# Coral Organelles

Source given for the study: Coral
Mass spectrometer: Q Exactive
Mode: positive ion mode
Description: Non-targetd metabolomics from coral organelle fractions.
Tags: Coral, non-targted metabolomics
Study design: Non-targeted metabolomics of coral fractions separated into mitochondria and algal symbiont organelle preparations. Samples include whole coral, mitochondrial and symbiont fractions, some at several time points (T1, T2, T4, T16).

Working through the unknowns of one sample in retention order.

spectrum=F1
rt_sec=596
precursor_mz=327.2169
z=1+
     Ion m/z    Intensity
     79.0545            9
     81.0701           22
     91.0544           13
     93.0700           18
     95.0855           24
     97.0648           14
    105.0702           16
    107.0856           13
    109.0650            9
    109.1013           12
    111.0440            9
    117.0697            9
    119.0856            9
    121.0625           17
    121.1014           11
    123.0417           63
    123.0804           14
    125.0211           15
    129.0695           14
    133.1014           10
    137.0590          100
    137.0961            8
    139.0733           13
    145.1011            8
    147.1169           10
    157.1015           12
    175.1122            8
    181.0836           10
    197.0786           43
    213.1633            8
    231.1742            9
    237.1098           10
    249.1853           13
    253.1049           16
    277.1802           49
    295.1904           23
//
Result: Best ion formula, uncertain: C18H31O5+. Confidence 0.59.
Ranked candidates for C18H30O5 [M+H]+: CCC=C(C)C=CCCCC1(OC)CC(C)C(CC(=O)O)OO1 20%; Antibiotic A 121, C=CC(C)(C)C1(C)OC=CC1(C)CC(=O)C(O)C(OC)C(C)O 7%; manadoperoxide A, CC=C(C)C=CCCCC1(OC)CC(C)C(CC(=O)OC)OO1 5%; CC=CC=CCCCCCC1(OC)CC(C)C(CC(=O)O)OO1 3%; something else 65%
Peak assignments: m/z 295.1904 C17H27O4+ loss of CH4O; m/z 277.1802 C17H25O3+ loss of CH6O2; m/z 249.1853 C16H25O2+ loss of C2H6O3; m/z 231.1742 C16H23O+ loss of C2H8O4; m/z 213.1633 C16H21+ loss of C2H10O5; m/z 175.1122 C12H15O+ loss of C6H16O4; m/z 157.1015 C12H13+ loss of C6H18O5; m/z 147.1169 C11H15+ loss of C7H16O5; m/z 145.1011 C11H13+ loss of C7H18O5; m/z 137.0961 C9H13O+ loss of C9H18O4; m/z 137.0590 C8H9O2+ loss of C10H22O3; m/z 133.1014 C10H13+ loss of C8H18O5; m/z 129.0695 C10H9+ loss of C8H22O5; m/z 123.0804 C8H11O+; m/z 121.1014 C9H13+; m/z 119.0856 C9H11+; m/z 117.0697 C9H9+; m/z 111.0440 C6H7O2+; m/z 109.1013 C8H13+; m/z 109.0650 C7H9O+; m/z 107.0856 C8H11+; m/z 105.0702 C8H9+; m/z 97.0648 C6H9O+; m/z 95.0855 C7H11+; m/z 93.0700 C7H9+; m/z 91.0544 C7H7+; m/z 81.0701 C6H9+; m/z 79.0545 C6H7+

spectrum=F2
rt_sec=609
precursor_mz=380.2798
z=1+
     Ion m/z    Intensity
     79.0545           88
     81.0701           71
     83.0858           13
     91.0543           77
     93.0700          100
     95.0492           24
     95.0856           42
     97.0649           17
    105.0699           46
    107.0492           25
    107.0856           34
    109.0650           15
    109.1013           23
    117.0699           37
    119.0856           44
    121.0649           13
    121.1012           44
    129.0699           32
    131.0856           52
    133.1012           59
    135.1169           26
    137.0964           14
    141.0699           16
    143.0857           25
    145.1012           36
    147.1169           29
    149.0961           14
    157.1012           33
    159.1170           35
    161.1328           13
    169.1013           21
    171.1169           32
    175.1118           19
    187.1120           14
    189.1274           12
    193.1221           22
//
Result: Composition C22H38NO4+; not identified further. A better scan would help confirm this. Confidence 0.98.
Peak assignments: m/z 193.1221 C12H17O2+ loss of C10H21NO2; m/z 189.1274 C13H17O+ loss of C9H21NO3; m/z 187.1120 C13H15O+ loss of C9H23NO3; m/z 175.1118 C12H15O+; m/z 171.1169 C13H15+; m/z 169.1013 C13H13+; m/z 161.1328 C12H17+; m/z 159.1170 C12H15+; m/z 157.1012 C12H13+; m/z 149.0961 C10H13O+; m/z 147.1169 C11H15+; m/z 145.1012 C11H13+; m/z 143.0857 C11H11+; m/z 141.0699 C11H9+; m/z 137.0964 C9H13O+; m/z 135.1169 C10H15+; m/z 133.1012 C10H13+; m/z 131.0856 C10H11+; m/z 129.0699 C10H9+; m/z 121.1012 C9H13+; m/z 121.0649 C8H9O+; m/z 119.0856 C9H11+; m/z 117.0699 C9H9+; m/z 109.1013 C8H13+; m/z 109.0650 C7H9O+; m/z 107.0856 C8H11+; m/z 107.0492 C7H7O+; m/z 105.0699 C8H9+; m/z 97.0649 C6H9O+; m/z 95.0856 C7H11+; m/z 95.0492 C6H7O+; m/z 93.0700 C7H9+; m/z 91.0543 C7H7+; m/z 83.0858 C6H11+; m/z 81.0701 C6H9+; m/z 79.0545 C6H7+

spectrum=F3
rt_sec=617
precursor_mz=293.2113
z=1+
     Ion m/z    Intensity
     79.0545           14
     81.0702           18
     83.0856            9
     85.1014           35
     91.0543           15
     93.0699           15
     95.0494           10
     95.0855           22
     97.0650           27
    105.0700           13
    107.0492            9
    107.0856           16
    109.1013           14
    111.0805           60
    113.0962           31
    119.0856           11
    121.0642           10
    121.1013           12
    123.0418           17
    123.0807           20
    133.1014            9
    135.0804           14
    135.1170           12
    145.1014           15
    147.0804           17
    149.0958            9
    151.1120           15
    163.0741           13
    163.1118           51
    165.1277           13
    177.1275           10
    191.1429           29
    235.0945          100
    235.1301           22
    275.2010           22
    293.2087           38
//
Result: Composition C18H29O3+; not identified further. Confidence 1.00.
Peak assignments: m/z 293.2087 C18H29O3+ precursor; m/z 275.2010 C18H27O2+ loss of H2O; m/z 191.1429 C13H19O+ loss of C5H10O2; m/z 177.1275 C12H17O+ loss of C6H12O2; m/z 165.1277 C11H17O+ loss of C7H12O2; m/z 163.1118 C11H15O+ loss of C7H14O2; m/z 151.1120 C10H15O+ loss of C8H14O2; m/z 149.0958 C10H13O+ loss of C8H16O2; m/z 147.0804 C10H11O+ loss of C8H18O2; m/z 145.1014 C11H13+ loss of C7H16O3; m/z 135.1170 C10H15+ loss of C8H14O3; m/z 135.0804 C9H11O+ loss of C9H18O2; m/z 133.1014 C10H13+ loss of C8H16O3; m/z 123.0807 C8H11O+ loss of C10H18O2; m/z 121.1013 C9H13+ loss of C9H16O3; m/z 121.0642 C8H9O+ loss of C10H20O2; m/z 119.0856 C9H11+ loss of C9H18O3; m/z 113.0962 C7H13O+ loss of C11H16O2; m/z 111.0805 C7H11O+ loss of C11H18O2; m/z 109.1013 C8H13+ loss of C10H16O3; m/z 107.0856 C8H11+ loss of C10H18O3; m/z 107.0492 C7H7O+ loss of C11H22O2; m/z 105.0700 C8H9+ loss of C10H20O3; m/z 97.0650 C6H9O+ loss of C12H20O2; m/z 95.0855 C7H11+ loss of C11H18O3; m/z 95.0494 C6H7O+ loss of C12H22O2; m/z 93.0699 C7H9+; m/z 91.0543 C7H7+; m/z 85.1014 C6H13+; m/z 83.0856 C6H11+; m/z 81.0702 C6H9+; m/z 79.0545 C6H7+

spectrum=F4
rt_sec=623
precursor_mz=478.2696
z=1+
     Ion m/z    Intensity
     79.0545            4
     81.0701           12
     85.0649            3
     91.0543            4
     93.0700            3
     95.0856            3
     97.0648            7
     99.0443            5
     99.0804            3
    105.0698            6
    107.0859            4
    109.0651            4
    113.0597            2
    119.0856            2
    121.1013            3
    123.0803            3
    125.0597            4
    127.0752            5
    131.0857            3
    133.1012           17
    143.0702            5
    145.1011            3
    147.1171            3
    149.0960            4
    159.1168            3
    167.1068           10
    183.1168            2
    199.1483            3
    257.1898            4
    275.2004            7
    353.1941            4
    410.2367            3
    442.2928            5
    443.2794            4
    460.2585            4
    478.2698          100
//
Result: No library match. Formula candidates: C28H36N3O4+ 0.23. Mass differences fit H2O to 460.2585, HCl to 442.2928. Fragments with one fitting formula: 167.1068 C10H15O2+, 159.1168 C12H15+, 149.0960 C10H13O+, 147.1171 C11H15+, 145.1011 C11H13+, 143.0702 C7H11O3+, 133.1012 C10H13+, 131.0857 C10H11+, 127.0752 C7H11O2+, 125.0597 C7H9O2+, 123.0803 C8H11O+, 121.1013 C9H13+, 119.0856 C9H11+, 113.0597 C6H9O2+, 109.0651 C7H9O+, 107.0859 C8H11+, 105.0698 C8H9+, 99.0804 C6H11O+, 99.0443 C5H7O2+, 97.0648 C6H9O+, 95.0856 C7H11+, 93.0700 C7H9+, 91.0543 C7H7+, 85.0649 C5H9O+, 81.0701 C6H9+, 79.0545 C6H7+. Commonly read as 91.0543 (benzyl or tropylium), though other structures fit.

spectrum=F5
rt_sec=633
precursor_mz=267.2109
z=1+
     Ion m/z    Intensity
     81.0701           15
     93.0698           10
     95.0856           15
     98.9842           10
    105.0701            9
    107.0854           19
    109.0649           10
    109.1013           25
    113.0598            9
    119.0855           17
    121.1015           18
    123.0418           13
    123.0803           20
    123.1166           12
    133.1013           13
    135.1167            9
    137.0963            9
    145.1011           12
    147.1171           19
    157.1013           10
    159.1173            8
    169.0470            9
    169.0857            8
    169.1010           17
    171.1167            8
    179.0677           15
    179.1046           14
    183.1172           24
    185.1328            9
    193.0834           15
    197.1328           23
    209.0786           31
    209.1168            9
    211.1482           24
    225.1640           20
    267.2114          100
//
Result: Best ion formula, uncertain: C20H27+. Confidence 0.86.
Ranked candidates for C20H28O [M+H-H2O]+: 3,4-didehydro retinol, CC(C=CC1=C(C)C=CCC1(C)C)=CC=CC(C)=CCO 21%; something else 79%
Peak assignments: m/z 267.2114 C20H27+ precursor; m/z 225.1640 C17H21+ loss of C3H6; m/z 211.1482 C16H19+ loss of C4H8; m/z 197.1328 C15H17+ loss of C5H10; m/z 185.1328 C14H17+ loss of C6H10; m/z 183.1172 C14H15+ loss of C6H12; m/z 171.1167 C13H15+ loss of C7H12; m/z 169.1010 C13H13+ loss of C7H14; m/z 159.1173 C12H15+ loss of C8H12; m/z 157.1013 C12H13+ loss of C8H14; m/z 147.1171 C11H15+ loss of C9H12; m/z 145.1011 C11H13+ loss of C9H14; m/z 135.1167 C10H15+ loss of C10H12; m/z 133.1013 C10H13+ loss of C10H14; m/z 123.1166 C9H15+ loss of C11H12; m/z 121.1015 C9H13+ loss of C11H14; m/z 119.0855 C9H11+ loss of C11H16; m/z 109.1013 C8H13+ loss of C12H14; m/z 107.0854 C8H11+ loss of C12H16; m/z 105.0701 C8H9+ loss of C12H18; m/z 95.0856 C7H11+ loss of C13H16; m/z 93.0698 C7H9+ loss of C13H18; m/z 81.0701 C6H9+ loss of C14H18

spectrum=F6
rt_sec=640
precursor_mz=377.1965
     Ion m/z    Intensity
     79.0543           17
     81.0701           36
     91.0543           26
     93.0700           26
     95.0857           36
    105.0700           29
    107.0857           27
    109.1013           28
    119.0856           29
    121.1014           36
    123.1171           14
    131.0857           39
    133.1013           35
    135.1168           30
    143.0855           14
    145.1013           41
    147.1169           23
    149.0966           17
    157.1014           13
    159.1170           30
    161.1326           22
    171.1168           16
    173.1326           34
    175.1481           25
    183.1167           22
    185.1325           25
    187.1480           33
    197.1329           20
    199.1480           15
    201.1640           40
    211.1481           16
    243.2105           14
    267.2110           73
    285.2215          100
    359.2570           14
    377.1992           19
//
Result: Best ion formula, uncertain: C21H29O6+. Confidence 0.80.
Peak assignments: m/z 377.1992 C21H29O6+ precursor; m/z 243.2105 C18H27+ loss of C3H2O6; m/z 211.1481 C16H19+ loss of C5H10O6; m/z 201.1640 C15H21+ loss of C6H8O6; m/z 199.1480 C15H19+ loss of C6H10O6; m/z 197.1329 C15H17+ loss of C6H12O6; m/z 187.1480 C14H19+ loss of C7H10O6; m/z 185.1325 C14H17+ loss of C7H12O6; m/z 183.1167 C14H15+ loss of C7H14O6; m/z 175.1481 C13H19+; m/z 173.1326 C13H17+; m/z 171.1168 C13H15+; m/z 161.1326 C12H17+; m/z 159.1170 C12H15+; m/z 157.1014 C12H13+; m/z 149.0966 C10H13O+; m/z 147.1169 C11H15+; m/z 145.1013 C11H13+; m/z 143.0855 C11H11+; m/z 135.1168 C10H15+; m/z 133.1013 C10H13+; m/z 131.0857 C10H11+; m/z 123.1171 C9H15+; m/z 121.1014 C9H13+; m/z 119.0856 C9H11+; m/z 109.1013 C8H13+; m/z 107.0857 C8H11+; m/z 105.0700 C8H9+; m/z 95.0857 C7H11+; m/z 93.0700 C7H9+; m/z 91.0543 C7H7+; m/z 81.0701 C6H9+; m/z 79.0543 C6H7+

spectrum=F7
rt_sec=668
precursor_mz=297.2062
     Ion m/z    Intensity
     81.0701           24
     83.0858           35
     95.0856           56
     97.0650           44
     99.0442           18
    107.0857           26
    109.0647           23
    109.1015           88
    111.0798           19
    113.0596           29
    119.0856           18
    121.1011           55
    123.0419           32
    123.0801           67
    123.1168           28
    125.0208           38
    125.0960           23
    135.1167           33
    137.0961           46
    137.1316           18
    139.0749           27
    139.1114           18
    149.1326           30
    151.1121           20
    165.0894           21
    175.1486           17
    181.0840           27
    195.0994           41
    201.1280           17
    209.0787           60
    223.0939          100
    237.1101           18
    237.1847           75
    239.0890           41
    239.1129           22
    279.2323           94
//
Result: Best ion formula, uncertain: C17H29O4+. Confidence 0.81.
Ranked candidates for C17H28O4 [M+H]+: 10-Deoxymethynolide, CCC1OC(=O)C(C)C(O)C(C)CC(C)C(=O)C=CC1C 31%; CC(=O)OCC=C(C)CCC1OC1(C)CCC1OC1(C)C 3%; something else 66%
Peak assignments: m/z 237.1847 C15H25O2+ loss of C2H4O2; m/z 201.1280 C14H17O+ loss of C3H12O3; m/z 175.1486 C13H19+ loss of C4H10O4; m/z 151.1121 C10H15O+ loss of C7H14O3; m/z 149.1326 C11H17+ loss of C6H12O4; m/z 139.1114 C9H15O+ loss of C8H14O3; m/z 139.0749 C8H11O2+ loss of C9H18O2; m/z 137.1316 C10H17+ loss of C7H12O4; m/z 137.0961 C9H13O+ loss of C8H16O3; m/z 135.1167 C10H15+ loss of C7H14O4; m/z 125.0960 C8H13O+ loss of C9H16O3; m/z 123.1168 C9H15+ loss of C8H14O4; m/z 123.0801 C8H11O+ loss of C9H18O3; m/z 121.1011 C9H13+ loss of C8H16O4; m/z 119.0856 C9H11+ loss of C8H18O4; m/z 113.0596 C6H9O2+ loss of C11H20O2; m/z 111.0798 C7H11O+ loss of C10H18O3; m/z 109.1015 C8H13+ loss of C9H16O4; m/z 109.0647 C7H9O+ loss of C10H20O3; m/z 107.0857 C8H11+ loss of C9H18O4; m/z 99.0442 C5H7O2+ loss of C12H22O2; m/z 97.0650 C6H9O+; m/z 95.0856 C7H11+; m/z 83.0858 C6H11+; m/z 81.0701 C6H9+

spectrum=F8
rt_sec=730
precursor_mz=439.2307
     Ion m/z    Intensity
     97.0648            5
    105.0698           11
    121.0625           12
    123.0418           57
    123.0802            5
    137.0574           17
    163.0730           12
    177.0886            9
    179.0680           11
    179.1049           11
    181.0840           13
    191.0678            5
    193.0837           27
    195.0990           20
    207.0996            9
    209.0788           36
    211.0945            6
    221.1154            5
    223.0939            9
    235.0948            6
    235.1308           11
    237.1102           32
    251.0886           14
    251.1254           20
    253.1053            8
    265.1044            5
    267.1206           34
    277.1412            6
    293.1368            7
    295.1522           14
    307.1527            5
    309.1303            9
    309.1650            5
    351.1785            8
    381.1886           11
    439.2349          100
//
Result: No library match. Formula candidates: C21H36NaO8+ 0.27. Fragments with one fitting formula: 123.0802 C8H11O+, 105.0698 C8H9+, 97.0648 C6H9O+.
